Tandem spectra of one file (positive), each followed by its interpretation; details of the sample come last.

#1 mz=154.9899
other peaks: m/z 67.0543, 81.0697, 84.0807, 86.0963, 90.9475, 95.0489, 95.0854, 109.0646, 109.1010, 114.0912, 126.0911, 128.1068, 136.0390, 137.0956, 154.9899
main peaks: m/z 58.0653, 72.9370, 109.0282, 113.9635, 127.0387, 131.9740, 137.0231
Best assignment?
Reads as iron adduct ion (FeC4H7N2O+). It comes off at 238 s.

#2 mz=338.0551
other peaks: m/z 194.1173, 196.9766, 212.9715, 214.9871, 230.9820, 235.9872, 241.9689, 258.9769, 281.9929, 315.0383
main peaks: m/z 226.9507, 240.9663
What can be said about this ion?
Likely inorganic or metal-containing ion. It comes off at 239 s.

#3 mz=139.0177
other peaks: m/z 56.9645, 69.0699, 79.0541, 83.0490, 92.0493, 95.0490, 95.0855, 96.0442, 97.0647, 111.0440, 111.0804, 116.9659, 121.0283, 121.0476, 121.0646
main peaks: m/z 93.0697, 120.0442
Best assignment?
Reads as calcium adduct ion (CaC4H7N2O+). A better scan would help confirm this. It comes off at 240 s.

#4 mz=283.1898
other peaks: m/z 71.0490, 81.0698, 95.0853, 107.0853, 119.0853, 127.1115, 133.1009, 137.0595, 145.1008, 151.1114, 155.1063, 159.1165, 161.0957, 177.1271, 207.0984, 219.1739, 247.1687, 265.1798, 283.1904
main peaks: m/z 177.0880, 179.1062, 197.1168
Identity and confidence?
The ion is C16H27O4+. It comes off at 240 s.
Peaks:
  71.0490: C4H7O+
  81.0698: C6H9+
  95.0853: C7H11+ (loss of C9H16O4)
  107.0853: C8H11+ (loss of C8H16O4)
  119.0853: C9H11+ (loss of C7H16O4)
  127.1115: C8H15O+ (loss of C8H12O3)
  133.1009: C10H13+ (loss of C6H14O4)
  137.0595: C8H9O2+ (loss of C8H18O2)
  145.1008: C11H13+ (loss of C5H14O4)
  151.1114: C10H15O+ (loss of C6H12O3)
  155.1063: C9H15O2+ (loss of C7H12O2)
  177.1271: C12H17O+ (loss of C4H10O3)
  179.1062: C11H15O2+ (loss of C5H12O2)
  197.1168: C11H17O3+ (loss of C5H10O)
  219.1739: C15H23O+ (loss of CH2O2 + H2O)
  247.1687: C16H23O2+ (loss of 2 H2O)
  265.1798: C16H25O3+ (loss of H2O)
  283.1904: precursor

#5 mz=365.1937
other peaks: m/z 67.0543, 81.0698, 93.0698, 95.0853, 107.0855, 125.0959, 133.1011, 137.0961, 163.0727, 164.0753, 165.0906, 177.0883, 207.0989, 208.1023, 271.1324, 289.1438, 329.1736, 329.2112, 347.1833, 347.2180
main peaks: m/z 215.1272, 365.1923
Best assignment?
C18H30NaO6+; most likely C18H30O6 as [M+Na]+. No structure assigned. A better scan would help confirm this. It comes off at 241 s.
Structure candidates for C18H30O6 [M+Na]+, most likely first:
  2,3-Dinor-TXB2 (LMFA03030003), CCCCCC(O)C=CC1OC(O)CC(O)C1CC=CCC(=O)O: 0.13
  2,3-Dinor-6-keto-prostaglandin F1 a, CCCCCC(O)C=CC1C(O)CC(O)C1CC(=O)CCC(=O)O: 0.05
  CCC=CCC1OC(C(O)C=CC(O)CCCCC(=O)O)CC1O: 0.03
  CCC(O)C=CC1OC(C(O)CC=CCCCCC(=O)O)CC1O (in silico): 0.03
  not listed: 0.76
Peaks:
  67.0543: C5H7+
  81.0698: C6H9+
  93.0698: C7H9+
  95.0853: C7H11+
  107.0855: C8H11+
  125.0959: C8H13O+
  133.1011: C10H13+
  137.0961: C9H13O+
  163.0727: C8H12NaO2+
  165.0906: C10H13O2+
  177.0883: C9H14NaO2+ (loss of C9H16O4)
  207.0989: C10H16NaO3+ (loss of C8H14O3)
  215.1272: C11H19O4+ (loss of C7H11NaO2)
  347.1833: C18H28NaO5+ (loss of H2O)
  365.1923: precursor

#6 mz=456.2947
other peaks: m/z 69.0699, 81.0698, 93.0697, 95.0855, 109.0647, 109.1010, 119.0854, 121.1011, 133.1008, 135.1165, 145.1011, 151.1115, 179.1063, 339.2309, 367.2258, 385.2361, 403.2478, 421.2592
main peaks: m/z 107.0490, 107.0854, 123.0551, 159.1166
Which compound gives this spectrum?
Tentative composition C24H42NO7+. It comes off at 241 s.
Peaks:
  69.0699: C5H9+
  81.0698: C6H9+
  93.0697: C7H9+
  95.0855: C7H11+
  107.0490: C7H7O+
  107.0854: C8H11+
  109.0647: C7H9O+
  109.1010: C8H13+
  119.0854: C9H11+
  133.1008: C10H13+
  135.1165: C10H15+
  145.1011: C11H13+
  151.1115: C10H15O+
  159.1166: C12H15+
  179.1063: C11H15O2+
  339.2309: C23H31O2+ (loss of CH11NO5)
  367.2258: C24H31O3+ (loss of H11NO4)
  385.2361: C24H33O4+ (loss of H9NO3)
  403.2478: C24H35O5+ (loss of 2 H2O + NH3)
  421.2592: C24H37O6+ (loss of H2O + NH3)

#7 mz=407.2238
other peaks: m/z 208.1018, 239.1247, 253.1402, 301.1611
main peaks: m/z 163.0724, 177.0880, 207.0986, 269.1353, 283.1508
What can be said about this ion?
C15H31N6O7+; most likely C15H30N6O7 as [M+H]+. No structure assigned. It comes off at 242 s.
Structure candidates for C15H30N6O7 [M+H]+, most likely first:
  COCOCN(COC)c1nc(N(CO)COC)nc(N(COC)COC)n1: 0.49
  not listed: 0.51
Peaks:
  163.0724: C6H7N6+
  177.0880: C7H9N6+
  207.0986: C8H11N6O+
  301.1611: C11H21N6O4+ (loss of C4H10O3)

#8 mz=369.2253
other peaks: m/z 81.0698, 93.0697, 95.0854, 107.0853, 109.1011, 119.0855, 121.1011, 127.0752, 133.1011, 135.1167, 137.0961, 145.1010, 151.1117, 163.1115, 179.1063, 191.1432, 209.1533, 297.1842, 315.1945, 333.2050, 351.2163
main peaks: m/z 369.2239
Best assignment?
Tentative composition C18H34NaO6+. Another ion of the same compound would help confirm this. It comes off at 247 s.
Peaks:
  81.0698: C6H9+
  93.0697: C7H9+
  95.0854: C7H11+
  107.0853: C8H11+
  109.1011: C8H13+
  119.0855: C9H11+
  127.0752: C7H11O2+
  133.1011: C10H13+
  135.1167: C10H15+
  137.0961: C9H13O+
  145.1010: C11H13+
  151.1117: C10H15O+
  163.1115: C11H15O+
  179.1063: C11H15O2+ (loss of C7H19NaO4)
  191.1432: C13H19O+ (loss of C5H15NaO5)
  209.1533: C13H21O2+ (loss of C5H13NaO4)
  369.2239: precursor

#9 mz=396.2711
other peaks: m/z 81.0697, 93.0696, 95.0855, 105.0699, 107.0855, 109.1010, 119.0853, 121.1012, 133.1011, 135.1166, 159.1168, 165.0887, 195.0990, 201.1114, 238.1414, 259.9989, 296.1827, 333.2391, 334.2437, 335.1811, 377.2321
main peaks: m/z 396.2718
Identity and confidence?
C20H39NNaO5+; most likely C20H39NO5 as [M+Na]+. No structure assigned. Another ion of the same compound would help confirm this. It comes off at 248 s.
Peaks:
  81.0697: C6H9+
  93.0696: C7H9+
  95.0855: C7H11+
  105.0699: C8H9+
  107.0855: C8H11+
  109.1010: C8H13+
  119.0853: C9H11+
  133.1011: C10H13+
  135.1166: C10H15+
  159.1168: C12H15+
  165.0887: C8H14NaO2+
  195.0990: C9H16NaO3+
  201.1114: C10H17O4+ (loss of C10H22NNaO)
  238.1414: C11H21NNaO3+ (loss of C9H18O2)
  296.1827: C14H27NNaO4+ (loss of C6H12O)
  333.2391: C19H34NaO3+ (loss of CH5NO2)
  396.2718: precursor

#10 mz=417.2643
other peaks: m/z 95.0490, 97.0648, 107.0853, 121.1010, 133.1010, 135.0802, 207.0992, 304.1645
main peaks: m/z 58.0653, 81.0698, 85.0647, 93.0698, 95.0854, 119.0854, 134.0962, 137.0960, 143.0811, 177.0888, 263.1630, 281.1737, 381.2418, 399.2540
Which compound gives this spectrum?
Tentative composition C25H37O5+. It comes off at 248 s.
Peaks:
  81.0698: C6H9+
  85.0647: C5H9O+
  93.0698: C7H9+
  95.0490: C6H7O+
  95.0854: C7H11+
  97.0648: C6H9O+
  107.0853: C8H11+
  119.0854: C9H11+
  133.1010: C10H13+
  135.0802: C9H11O+
  137.0960: C9H13O+
  263.1630: C16H23O3+ (loss of C9H14O2)
  281.1737: C16H25O4+ (loss of C9H12O)
  381.2418: C25H33O3+ (loss of 2 H2O)

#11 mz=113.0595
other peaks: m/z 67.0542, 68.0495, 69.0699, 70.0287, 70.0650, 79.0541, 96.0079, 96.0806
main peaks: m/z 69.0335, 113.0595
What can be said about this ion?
[M+H-H2O]+ of C6H10O3; best candidate, uncertain: (Hydroxyethyl)methacrylate, C=C(C)C(=O)OCCO. It comes off at 248 s.
Structure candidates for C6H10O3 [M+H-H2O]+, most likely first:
  (Hydroxyethyl)methacrylate, C=C(C)C(=O)OCCO: 0.67
  not listed: 0.33
Peaks:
  67.0542: C5H7+ (loss of CH2O2)
  69.0335: C4H5O+ (loss of C2H4O)
  69.0699: C5H9+ (loss of CO2)
  113.0595: precursor

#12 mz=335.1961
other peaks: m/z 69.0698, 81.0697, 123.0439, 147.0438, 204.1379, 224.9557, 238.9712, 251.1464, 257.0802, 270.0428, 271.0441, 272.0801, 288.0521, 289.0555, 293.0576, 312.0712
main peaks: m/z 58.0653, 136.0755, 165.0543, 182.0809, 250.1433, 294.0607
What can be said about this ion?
C18H27N2O4+; most likely C18H26N2O4 as [M+H]+. No structure assigned. A better scan would help confirm this. It comes off at 248 s.
Peaks:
  58.0653: C3H8N+
  69.0698: C5H9+
  81.0697: C6H9+
  123.0439: C7H7O2+
  136.0755: C8H10NO+ (loss of C10H17NO3)
  147.0438: C9H7O2+ (loss of C9H20N2O2)
  165.0543: C9H9O3+ (loss of C9H18N2O)
  182.0809: C9H12NO3+ (loss of C9H15NO)
  204.1379: C13H18NO+ (loss of C5H9NO3)
  250.1433: C14H20NO3+ (loss of C4H7NO)

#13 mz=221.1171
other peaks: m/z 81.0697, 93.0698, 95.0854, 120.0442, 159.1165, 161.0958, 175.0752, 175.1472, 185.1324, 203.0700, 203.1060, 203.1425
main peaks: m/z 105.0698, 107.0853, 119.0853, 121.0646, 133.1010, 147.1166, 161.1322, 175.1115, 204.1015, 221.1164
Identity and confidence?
C13H17O3+; most likely C13H16O3 as [M+H]+. No structure assigned. It comes off at 249 s.
Peaks:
  81.0697: C6H9+ (loss of C7H8O3)
  93.0698: C7H9+ (loss of C6H8O3)
  95.0854: C7H11+ (loss of C6H6O3)
  105.0698: C8H9+ (loss of C5H8O3)
  107.0853: C8H11+ (loss of C5H6O3)
  119.0853: C9H11+ (loss of C4H6O3)
  121.0646: C8H9O+ (loss of C5H8O2)
  133.1010: C10H13+ (loss of C3H4O3)
  147.1166: C11H15+ (loss of C2H2O3)
  159.1165: C12H15+ (loss of CH2O3)
  161.0958: C11H13O+ (loss of C2H4O2)
  175.0752: C11H11O2+ (loss of C2H6O)
  175.1115: C12H15O+ (loss of CH2O2)
  203.1060: C13H15O2+ (loss of H2O)
  221.1164: precursor

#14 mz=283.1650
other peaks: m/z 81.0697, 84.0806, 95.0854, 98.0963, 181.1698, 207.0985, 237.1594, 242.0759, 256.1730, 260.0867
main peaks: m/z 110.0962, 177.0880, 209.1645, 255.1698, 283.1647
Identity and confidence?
C14H23N2O4+; most likely C14H22N2O4 as [M+H]+. No structure assigned. Likely class: Carboxylic acids and derivatives. It comes off at 249 s.
Peaks:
  81.0697: C6H9+
  84.0806: C5H10N+ (loss of C9H13NO4)
  95.0854: C7H11+ (loss of C7H12N2O4)
  98.0963: C6H12N+ (loss of C8H11NO4)
  110.0962: C7H12N+ (loss of C7H11NO4)
  181.1698: C11H21N2+ (loss of C3H2O4)
  209.1645: C12H21N2O+ (loss of C2H2O3)
  237.1594: C13H21N2O2+ (loss of CH2O2)
  255.1698: C13H23N2O3+ (loss of CO)
  283.1647: precursor

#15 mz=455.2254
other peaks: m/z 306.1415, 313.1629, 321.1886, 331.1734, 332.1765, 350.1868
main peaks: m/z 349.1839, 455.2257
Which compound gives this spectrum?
Tentatively CC(C)CC1NC(=O)C(C)N(C)C(=O)CNC(=O)C(C(O)c2ccccc2)N(C)C1=O or a related isomer (C22H32N4O5, [M+Na]+). It comes off at 249 s.
Structure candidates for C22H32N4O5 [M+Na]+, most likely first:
  CC(C)CC1NC(=O)C(C)N(C)C(=O)CNC(=O)C(C(O)c2ccccc2)N(C)C1=O: 0.51
  not listed: 0.49
Peaks:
  306.1415: C13H21N3NaO4+ (loss of C9H11NO)
  313.1629: C15H22N4NaO2+ (loss of C7H10O3)
  321.1886: C14H26N4NaO3+ (loss of C8H6O2)
  331.1734: C15H24N4NaO3+ (loss of C7H8O2)
  349.1839: C15H26N4NaO4+ (loss of C7H6O)
  455.2257: precursor

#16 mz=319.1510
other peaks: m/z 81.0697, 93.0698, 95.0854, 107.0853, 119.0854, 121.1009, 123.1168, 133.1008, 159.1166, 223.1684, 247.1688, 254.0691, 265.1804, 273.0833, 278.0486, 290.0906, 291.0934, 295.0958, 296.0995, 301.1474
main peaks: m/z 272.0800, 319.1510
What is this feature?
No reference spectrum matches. No confident formula. Small ions: 133.1008 C10H13+, 123.1168 C9H15+, 119.0854 C9H11+, 107.0853 C8H11+, 95.0854 C7H11+, 93.0698 C7H9+, 81.0697 C6H9+. It comes off at 250 s.

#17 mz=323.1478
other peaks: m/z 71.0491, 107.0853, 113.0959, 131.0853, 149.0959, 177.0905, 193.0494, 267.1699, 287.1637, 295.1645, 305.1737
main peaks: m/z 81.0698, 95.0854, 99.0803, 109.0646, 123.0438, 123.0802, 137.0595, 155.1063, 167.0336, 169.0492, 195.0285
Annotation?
[M+H]+ of C17H22O6; probably COC1CCCC(C)OC(=O)Cc2cc(O)cc(O)c2C(=O)C1 or a near isomer. It comes off at 250 s.
Structure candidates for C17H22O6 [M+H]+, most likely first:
  COC1CCCC(C)OC(=O)Cc2cc(O)cc(O)c2C(=O)C1: 0.27
  COC1CCC(=O)c2c(O)cc(O)cc2CC(=O)OC(C)CC1: 0.09
  7-methoxyresorcylide, COC1CCCC(C)OC(=O)c2c(O)cc(O)cc2CC(=O)C1: 0.03
  not listed: 0.61
Peaks:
  71.0491: C4H7O+
  81.0698: C6H9+
  95.0854: C7H11+
  99.0803: C6H11O+
  107.0853: C8H11+
  109.0646: C7H9O+
  113.0959: C7H13O+
  123.0438: C7H7O2+
  123.0802: C8H11O+
  131.0853: C10H11+ (loss of C7H12O6)
  137.0595: C8H9O2+ (loss of C9H14O4)
  149.0959: C10H13O+ (loss of C7H10O5)
  155.1063: C9H15O2+ (loss of C8H8O4)
  167.0336: C8H7O4+ (loss of C9H16O2)
  169.0492: C8H9O4+ (loss of C9H14O2)
  177.0905: C11H13O2+ (loss of C6H10O4)
  193.0494: C10H9O4+ (loss of C7H14O2)
  195.0285: C9H7O5+ (loss of C8H16O)

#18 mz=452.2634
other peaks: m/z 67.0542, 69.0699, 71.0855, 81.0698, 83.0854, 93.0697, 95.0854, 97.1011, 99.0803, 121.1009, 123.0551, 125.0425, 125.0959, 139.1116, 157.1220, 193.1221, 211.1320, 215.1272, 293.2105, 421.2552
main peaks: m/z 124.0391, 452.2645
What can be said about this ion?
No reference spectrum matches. No confident formula. Small ions: 157.1220 C9H17O2+, 139.1116 C9H15O+, 125.0959 C8H13O+, 124.0391 C6H6NO2+, 123.0551 C6H7N2O+, 99.0803 C6H11O+, 97.1011 C7H13+, 95.0854 C7H11+, 93.0697 C7H9+, 83.0854 C6H11+, 81.0698 C6H9+, 71.0855 C5H11+, 69.0699 C5H9+, 67.0542 C5H7+. It comes off at 250 s.

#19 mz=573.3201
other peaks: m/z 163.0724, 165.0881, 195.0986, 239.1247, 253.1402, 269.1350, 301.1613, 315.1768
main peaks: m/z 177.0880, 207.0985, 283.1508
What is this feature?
Tentative composition C36H45O6+. Another ion of the same compound would help confirm this. Much of the strong signal is not assigned to this ion. It comes off at 252 s.

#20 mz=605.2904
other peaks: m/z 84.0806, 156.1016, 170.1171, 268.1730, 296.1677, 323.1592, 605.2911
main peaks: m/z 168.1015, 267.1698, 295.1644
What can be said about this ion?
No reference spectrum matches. No confident formula. Small ions: 170.1171 C9H16NO2+, 84.0806 C5H10N+. It comes off at 252 s.

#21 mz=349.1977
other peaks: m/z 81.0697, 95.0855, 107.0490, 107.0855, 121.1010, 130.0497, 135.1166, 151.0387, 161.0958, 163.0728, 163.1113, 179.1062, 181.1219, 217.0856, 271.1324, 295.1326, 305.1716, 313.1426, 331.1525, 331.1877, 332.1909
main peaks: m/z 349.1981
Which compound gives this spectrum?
Tentative composition C18H30NaO5+. It comes off at 252 s.
Peaks:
  81.0697: C6H9+
  95.0855: C7H11+
  107.0490: C7H7O+
  107.0855: C8H11+
  135.1166: C10H15+
  151.0387: C8H7O3+ (loss of C10H23NaO2)
  161.0958: C11H13O+ (loss of C7H17NaO4)
  163.0728: C8H12NaO2+ (loss of C10H18O3)
  163.1113: C11H15O+ (loss of C7H15NaO4)
  179.1062: C11H15O2+ (loss of C7H15NaO3)
  181.1219: C11H17O2+ (loss of C7H13NaO3)
  305.1716: C16H26NaO4+ (loss of C2H4O)
  331.1877: C18H28NaO4+ (loss of H2O)
  349.1981: precursor

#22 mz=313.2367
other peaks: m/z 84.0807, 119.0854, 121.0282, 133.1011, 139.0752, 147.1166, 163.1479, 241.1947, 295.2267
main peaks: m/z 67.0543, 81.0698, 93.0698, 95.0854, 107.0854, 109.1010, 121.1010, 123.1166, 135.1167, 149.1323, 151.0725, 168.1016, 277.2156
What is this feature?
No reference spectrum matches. No confident formula. Neutral losses: H2O to 295.2267, 2 H2O to 277.2156. Small ions: 163.1479 C12H19+, 149.1323 C11H17+, 139.0752 C8H11O2+, 135.1167 C10H15+, 123.1166 C9H15+, 109.1010 C8H13+, 107.0854 C8H11+, 95.0854 C7H11+, 93.0698 C7H9+, 84.0807 C5H10N+, 81.0698 C6H9+, 67.0543 C5H7+. It comes off at 252 s.

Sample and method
Species: Alternaria
MS platform: Q Exactive
Time: 3 weeks
Method: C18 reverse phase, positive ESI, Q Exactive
Material: fungal culture extract
Extract: ethyl acetate
Dataset: Chemical and Genetic Fungal Diversity
Tags: LCMS, ALTERNARIA
